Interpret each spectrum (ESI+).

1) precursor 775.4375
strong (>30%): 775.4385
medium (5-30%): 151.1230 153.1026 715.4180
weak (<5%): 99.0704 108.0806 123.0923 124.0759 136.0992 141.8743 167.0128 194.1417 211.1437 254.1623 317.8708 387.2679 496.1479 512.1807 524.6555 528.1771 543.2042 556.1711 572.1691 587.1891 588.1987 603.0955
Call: By mass alone: 153.1026 C8H13N2O+, 151.1230 C9H15N2+, 123.0923 C7H11N2+. Formula: undetermined. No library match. Retention 3.1 min.

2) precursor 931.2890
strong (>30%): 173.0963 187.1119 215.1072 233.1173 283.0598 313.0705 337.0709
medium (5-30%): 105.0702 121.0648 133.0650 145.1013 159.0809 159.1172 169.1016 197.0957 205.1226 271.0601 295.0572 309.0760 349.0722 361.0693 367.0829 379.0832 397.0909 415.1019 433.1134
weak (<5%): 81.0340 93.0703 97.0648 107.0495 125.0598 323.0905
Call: By mass alone: 169.1016 C13H13+, 159.1172 C12H15+, 145.1013 C11H13+, 121.0648 C8H9O+, 105.0702 C8H9+. Formula: undetermined. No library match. Retention 3.1 min.

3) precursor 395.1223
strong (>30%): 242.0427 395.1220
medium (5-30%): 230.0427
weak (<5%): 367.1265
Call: Ion C19H20N2NaO6+, likely [M+Na]+ of C19H20N2O6; structure open. This ion alone may not settle the call. Estimated probability 0.79. Retention 3.1 min.
Fragment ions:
  m/z 395.1220 precursor
  m/z 242.0427 C11H9NNaO4+
  m/z 230.0427 C10H9NNaO4+

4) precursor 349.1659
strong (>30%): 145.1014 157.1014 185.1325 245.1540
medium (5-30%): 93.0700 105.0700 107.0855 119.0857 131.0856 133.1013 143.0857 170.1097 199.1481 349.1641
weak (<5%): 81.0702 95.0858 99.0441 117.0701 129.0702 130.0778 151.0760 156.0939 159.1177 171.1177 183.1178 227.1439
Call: Tentative composition C19H25O6+. Estimated probability 0.51. Retention 3.1 min.
Fragment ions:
  m/z 349.1641 precursor
  m/z 245.1540 C16H21O2+
  m/z 227.1439 C16H19O+
  m/z 199.1481 C15H19+
  m/z 185.1325 C14H17+
  m/z 183.1178 C14H15+
  m/z 171.1177 C13H15+
  m/z 157.1014 C12H13+
  m/z 145.1014 C11H13+
  m/z 143.0857 C11H11+
  m/z 133.1013 C10H13+
  m/z 131.0856 C10H11+
  m/z 129.0702 C10H9+
  m/z 119.0857 C9H11+
  m/z 117.0701 C9H9+
  m/z 107.0855 C8H11+
  m/z 105.0700 C8H9+
  m/z 93.0700 C7H9+

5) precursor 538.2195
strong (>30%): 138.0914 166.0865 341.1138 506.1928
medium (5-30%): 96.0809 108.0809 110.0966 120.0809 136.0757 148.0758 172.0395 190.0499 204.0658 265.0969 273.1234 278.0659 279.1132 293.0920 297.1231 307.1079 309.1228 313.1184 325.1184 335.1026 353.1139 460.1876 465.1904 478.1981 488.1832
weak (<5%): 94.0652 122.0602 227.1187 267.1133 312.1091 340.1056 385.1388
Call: Ion C28H32N3O8+, likely [M+H]+ of C28H31N3O8; structure open. Estimated probability 0.82. Retention 3.2 min.
Fragment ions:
  m/z 506.1928 C27H28N3O7+ loss of CH4O
  m/z 488.1832 C27H26N3O6+ loss of CH6O2
  m/z 478.1981 C26H28N3O6+ loss of C2H4O2
  m/z 465.1904 C27H29O7+ loss of CH3N3O
  m/z 460.1876 C26H26N3O5+ loss of C2H6O3
  m/z 385.1388 C20H21N2O6+
  m/z 353.1139 C19H17N2O5+
  m/z 341.1138 C18H17N2O5+
  m/z 335.1026 C19H15N2O4+
  m/z 325.1184 C18H17N2O4+
  m/z 313.1184 C17H17N2O4+
  m/z 309.1228 C18H17N2O3+
  m/z 307.1079 C18H15N2O3+
  m/z 297.1231 C17H17N2O3+
  m/z 293.0920 C17H13N2O3+
  m/z 279.1132 C17H15N2O2+
  m/z 278.0659 C13H12NO6+
  m/z 273.1234 C15H17N2O3+
  m/z 265.0969 C16H13N2O2+
  m/z 204.0658 C11H10NO3+
  m/z 190.0499 C10H8NO3+
  m/z 172.0395 C10H6NO2+
  m/z 166.0865 C9H12NO2+
  m/z 148.0758 C9H10NO+
  m/z 138.0914 C8H12NO+
  m/z 136.0757 C8H10NO+
  m/z 120.0809 C8H10N+
  m/z 110.0966 C7H12N+
  m/z 108.0809 C7H10N+
  m/z 96.0809 C6H10N+

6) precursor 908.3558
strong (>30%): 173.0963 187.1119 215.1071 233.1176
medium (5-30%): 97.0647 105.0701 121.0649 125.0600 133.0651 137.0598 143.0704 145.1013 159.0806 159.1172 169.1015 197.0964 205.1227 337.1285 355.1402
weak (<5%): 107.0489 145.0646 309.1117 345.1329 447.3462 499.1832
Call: By mass alone: 169.1015 C13H13+, 159.1172 C12H15+, 145.1013 C11H13+, 143.0704 C7H11O3+, 137.0598 C8H9O2+, 125.0600 C7H9O2+, 121.0649 C8H9O+, 105.0701 C8H9+, 97.0647 C6H9O+. Formula: undetermined. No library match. Retention 3.2 min.

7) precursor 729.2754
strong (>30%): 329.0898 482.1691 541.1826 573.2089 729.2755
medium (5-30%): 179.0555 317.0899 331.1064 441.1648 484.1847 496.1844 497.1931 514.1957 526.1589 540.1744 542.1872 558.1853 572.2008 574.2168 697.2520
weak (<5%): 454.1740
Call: Ion C36H42N4NaO11+, likely [M+Na]+ of C36H42N4O11; structure open. This ion alone may not settle the call. Estimated probability 0.71. Retention 3.2 min.
Fragment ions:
  m/z 729.2755 precursor
  m/z 574.2168 C29H33N3NaO8+
  m/z 572.2008 C29H31N3NaO8+
  m/z 558.1853 C28H29N3NaO8+
  m/z 540.1744 C28H27N3NaO7+
  m/z 526.1589 C27H25N3NaO7+
  m/z 514.1957 C27H29N3NaO6+
  m/z 496.1844 C27H27N3NaO5+
  m/z 484.1847 C26H27N3NaO5+
  m/z 482.1691 C26H25N3NaO5+
  m/z 331.1064 C18H16N2NaO3+
  m/z 329.0898 C18H14N2NaO3+
  m/z 317.0899 C17H14N2NaO3+
  m/z 179.0555 C6H11O6+

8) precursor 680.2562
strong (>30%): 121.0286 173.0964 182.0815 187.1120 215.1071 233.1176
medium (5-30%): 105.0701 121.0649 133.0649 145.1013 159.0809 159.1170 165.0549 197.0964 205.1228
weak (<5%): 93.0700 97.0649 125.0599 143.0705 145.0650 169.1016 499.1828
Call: Ranked ion formulas (unconfirmed): C32H42NO15+, score 0.76. Top candidate: [M+NH4]+ of C32H38O15. Under C32H42NO15+: peaks explained: 499.1828 C23H31O12+, 233.1176 C14H17O3+, 215.1071 C14H15O2+, 205.1228 C13H17O2+, 197.0964 C14H13O+, 187.1120 C13H15O+, 182.0815 C9H12NO3+, 173.0964 C12H13O+, 169.1016 C13H13+, 165.0549 C9H9O3+, 159.1170 C12H15+, 159.0809 C11H11O+, 145.1013 C11H13+, 133.0649 C9H9O+, 125.0599 C7H9O2+, 121.0649 C8H9O+, 121.0286 C7H5O2+, 105.0701 C8H9+, 97.0649 C6H9O+. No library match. Retention 3.2 min.

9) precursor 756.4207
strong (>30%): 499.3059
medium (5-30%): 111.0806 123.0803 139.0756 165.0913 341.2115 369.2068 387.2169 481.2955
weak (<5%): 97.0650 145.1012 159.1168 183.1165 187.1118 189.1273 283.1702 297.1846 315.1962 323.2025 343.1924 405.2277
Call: Ion C38H62NO14+, likely [M+NH4]+ of C38H58O14; structure open. Likely class: Steroids and steroid derivatives. Estimated probability 0.72. Retention 3.2 min.
Fragment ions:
  m/z 499.3059 C30H43O6+
  m/z 387.2169 C23H31O5+
  m/z 369.2068 C23H29O4+
  m/z 341.2115 C22H29O3+
  m/z 315.1962 C20H27O3+
  m/z 187.1118 C13H15O+
  m/z 183.1165 C14H15+
  m/z 165.0913 C10H13O2+
  m/z 139.0756 C8H11O2+
  m/z 123.0803 C8H11O+
  m/z 111.0806 C7H11O+
Candidates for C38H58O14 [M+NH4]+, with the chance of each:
  CC(=O)OC(C)(C)C=CC(=O)C(C)(O)C1C(O)CC2(C)C3C(O)C=C4C(CC(OC5OC(CO)C(O)C(O)C5O)C(O)C4(C)C)C3(C)C(=O)CC12C (in silico), p=10%
  none of these, p=90%

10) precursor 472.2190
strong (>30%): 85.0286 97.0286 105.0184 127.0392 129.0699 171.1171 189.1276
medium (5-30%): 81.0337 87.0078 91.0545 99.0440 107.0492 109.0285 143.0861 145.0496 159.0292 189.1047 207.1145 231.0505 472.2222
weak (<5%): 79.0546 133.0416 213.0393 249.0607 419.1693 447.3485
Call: Tentative composition C22H34NO10+. Estimated probability 0.68. Retention 3.2 min.
Fragment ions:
  m/z 472.2222 precursor
  m/z 419.1693 C22H27O8+ loss of 2 H2O + NH3
  m/z 249.0607 C9H13O8+
  m/z 231.0505 C9H11O7+
  m/z 189.1276 C13H17O+
  m/z 171.1171 C13H15+
  m/z 159.0292 C6H7O5+
  m/z 145.0496 C6H9O4+
  m/z 143.0861 C11H11+
  m/z 129.0699 C10H9+
  m/z 127.0392 C6H7O3+
  m/z 109.0285 C6H5O2+
  m/z 107.0492 C7H7O+
  m/z 105.0184 C3H5O4+
  m/z 99.0440 C5H7O2+
  m/z 97.0286 C5H5O2+
  m/z 91.0545 C7H7+
  m/z 87.0078 C3H3O3+
  m/z 85.0286 C4H5O2+
  m/z 81.0337 C5H5O+
  m/z 79.0546 C6H7+

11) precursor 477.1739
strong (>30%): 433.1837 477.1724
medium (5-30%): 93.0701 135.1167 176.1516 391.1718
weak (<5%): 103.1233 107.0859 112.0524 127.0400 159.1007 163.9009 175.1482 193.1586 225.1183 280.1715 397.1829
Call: Tentative composition C22H30NaO10+. Estimated probability 0.79. Retention 3.2 min.
Fragment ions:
  m/z 477.1724 precursor
  m/z 433.1837 C21H30NaO8+ loss of CO2
  m/z 193.1586 C13H21O+
  m/z 175.1482 C13H19+
  m/z 135.1167 C10H15+
  m/z 127.0400 C6H7O3+
  m/z 107.0859 C8H11+
  m/z 93.0701 C7H9+

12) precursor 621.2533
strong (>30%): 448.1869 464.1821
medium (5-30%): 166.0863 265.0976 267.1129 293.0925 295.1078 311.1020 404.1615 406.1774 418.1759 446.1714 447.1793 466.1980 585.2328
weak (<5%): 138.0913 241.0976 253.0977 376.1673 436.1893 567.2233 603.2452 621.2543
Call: By mass alone: 166.0863 C9H12NO2+. Formula: undetermined. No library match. Retention 3.2 min.

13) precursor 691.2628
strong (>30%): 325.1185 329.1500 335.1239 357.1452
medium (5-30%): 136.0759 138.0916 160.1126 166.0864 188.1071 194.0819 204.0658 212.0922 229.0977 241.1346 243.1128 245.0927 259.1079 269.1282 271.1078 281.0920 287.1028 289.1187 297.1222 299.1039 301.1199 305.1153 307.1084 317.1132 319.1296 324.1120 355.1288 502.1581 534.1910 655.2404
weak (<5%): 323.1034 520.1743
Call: Tentative composition C35H39N4O11+. This ion alone may not settle the call. Estimated probability 0.68. Retention 3.2 min.
Fragment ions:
  m/z 655.2404 C35H35N4O9+ loss of 2 H2O
  m/z 534.1910 C33H28NO6+
  m/z 502.1581 C24H26N2O10+•
  m/z 357.1452 C19H21N2O5+
  m/z 355.1288 C19H19N2O5+
  m/z 335.1239 C16H19N2O6+
  m/z 329.1500 C18H21N2O4+
  m/z 325.1185 C18H17N2O4+
  m/z 323.1034 C18H15N2O4+
  m/z 319.1296 C16H19N2O5+
  m/z 317.1132 C16H17N2O5+
  m/z 307.1084 C18H15N2O3+
  m/z 289.1187 C15H17N2O4+
  m/z 287.1028 C15H15N2O4+
  m/z 281.0920 C16H13N2O3+
  m/z 271.1078 C15H15N2O3+
  m/z 269.1282 C16H17N2O2+
  m/z 259.1079 C14H15N2O3+
  m/z 245.0927 C13H13N2O3+
  m/z 243.1128 C14H15N2O2+
  m/z 241.1346 C15H17N2O+
  m/z 229.0977 C13H13N2O2+
  m/z 212.0922 C10H14NO4+
  m/z 204.0658 C11H10NO3+
  m/z 194.0819 C10H12NO3+
  m/z 188.1071 C12H14NO+
  m/z 166.0864 C9H12NO2+
  m/z 160.1126 C11H14N+
  m/z 138.0916 C8H12NO+
  m/z 136.0759 C8H10NO+

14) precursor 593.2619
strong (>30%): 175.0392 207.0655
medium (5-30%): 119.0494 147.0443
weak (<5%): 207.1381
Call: Tentative composition C30H41O12+. Estimated probability 0.84. Retention 3.3 min.
Fragment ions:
  m/z 207.1381 C13H19O2+
  m/z 207.0655 C11H11O4+
  m/z 175.0392 C10H7O3+
  m/z 147.0443 C9H7O2+
  m/z 119.0494 C8H7O+

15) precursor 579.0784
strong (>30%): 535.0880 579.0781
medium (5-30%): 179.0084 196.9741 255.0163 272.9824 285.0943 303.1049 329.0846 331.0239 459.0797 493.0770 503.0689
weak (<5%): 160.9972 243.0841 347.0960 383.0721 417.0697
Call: Precursor loses CO2 to 535.0880, C3H2O3 to 493.0770. Formula: undetermined. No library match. Retention 3.3 min.

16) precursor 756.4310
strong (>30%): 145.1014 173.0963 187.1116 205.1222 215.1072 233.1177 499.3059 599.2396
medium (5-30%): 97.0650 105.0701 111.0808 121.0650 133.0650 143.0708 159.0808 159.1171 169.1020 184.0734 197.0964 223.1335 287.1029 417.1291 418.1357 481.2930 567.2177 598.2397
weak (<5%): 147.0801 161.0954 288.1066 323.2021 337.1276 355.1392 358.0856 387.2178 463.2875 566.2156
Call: By mass alone: 159.1171 C12H15+, 145.1014 C11H13+, 143.0708 C7H11O3+, 121.0650 C8H9O+, 111.0808 C7H11O+, 105.0701 C8H9+, 97.0650 C6H9O+. Formula: undetermined. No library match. Retention 3.3 min.

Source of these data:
Sample origin: Cucumis melo
Instrument: Q Exactive
Material: leaf 5
Treatment: Pseudomonas 3610
Project: bacterized plants
Tags: Bacterized plants
MassIVE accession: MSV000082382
